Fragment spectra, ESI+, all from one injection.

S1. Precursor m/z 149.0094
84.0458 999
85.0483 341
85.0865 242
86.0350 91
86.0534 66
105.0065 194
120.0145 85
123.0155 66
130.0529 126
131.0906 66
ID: Tentatively Homocysteic acid, NC(CCS(=O)(=O)O)C(=O)O (C4H9NO5S, [M+H-2H2O]+). What was isolated is the M+1 isotope of that ion. (p = 0.64). Elutes at 16 s.

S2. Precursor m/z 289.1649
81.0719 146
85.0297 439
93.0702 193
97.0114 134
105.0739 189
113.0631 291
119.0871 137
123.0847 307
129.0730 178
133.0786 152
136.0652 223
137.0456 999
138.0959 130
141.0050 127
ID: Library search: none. Formula: undetermined. Fragments with one fitting formula: 93.0702 C7H9+, 85.0297 C4H5O2+. Elutes at 145 s.

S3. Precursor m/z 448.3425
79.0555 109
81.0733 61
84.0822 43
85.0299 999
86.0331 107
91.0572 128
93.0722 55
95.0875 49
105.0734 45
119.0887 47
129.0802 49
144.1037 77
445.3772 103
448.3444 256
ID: Ion formula probably C25H47NNaO4+. This ion alone may not settle the call. Elutes at 179 s.

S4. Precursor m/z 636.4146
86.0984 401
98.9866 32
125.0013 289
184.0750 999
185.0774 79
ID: Tentatively the lipid PC 24:2;O (C32H60NO9P, [M+H]+). What was isolated is the M+2 isotope of that ion. (p = 0.65). Elutes at 204 s.

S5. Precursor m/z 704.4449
86.0979 225 C5H12N+
125.0014 210
184.0751 999 C12H10NO+
185.0788 46
ID: Tentatively the lipid PC 28:3;O2 (C36H66NO10P, [M+H]+). (p = 0.66). Elutes at 209 s.

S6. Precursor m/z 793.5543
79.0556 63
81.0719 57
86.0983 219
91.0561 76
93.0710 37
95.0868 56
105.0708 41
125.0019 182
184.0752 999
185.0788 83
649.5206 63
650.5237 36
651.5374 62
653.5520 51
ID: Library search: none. Formula: undetermined. Fragments with one fitting formula: 95.0868 C7H11+, 79.0556 C6H7+. Elutes at 322 s.

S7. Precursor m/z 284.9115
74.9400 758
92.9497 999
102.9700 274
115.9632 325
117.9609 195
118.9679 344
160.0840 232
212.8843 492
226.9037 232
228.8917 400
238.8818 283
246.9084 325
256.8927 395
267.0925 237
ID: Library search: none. Formula: undetermined. Elutes at 536 s.

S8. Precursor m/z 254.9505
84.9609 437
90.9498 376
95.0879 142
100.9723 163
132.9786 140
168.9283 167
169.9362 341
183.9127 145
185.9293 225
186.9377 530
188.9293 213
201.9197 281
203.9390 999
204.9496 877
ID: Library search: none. Formula: undetermined. Elutes at 586 s.

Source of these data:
Sample origin: Mus musculus
Instrument: maXis
Preparation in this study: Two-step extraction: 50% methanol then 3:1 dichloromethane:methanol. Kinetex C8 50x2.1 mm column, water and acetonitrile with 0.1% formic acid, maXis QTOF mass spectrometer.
Run details: material: heart tissue; health: acute Trypanosoma cruzi infection (Chagas disease)
Study: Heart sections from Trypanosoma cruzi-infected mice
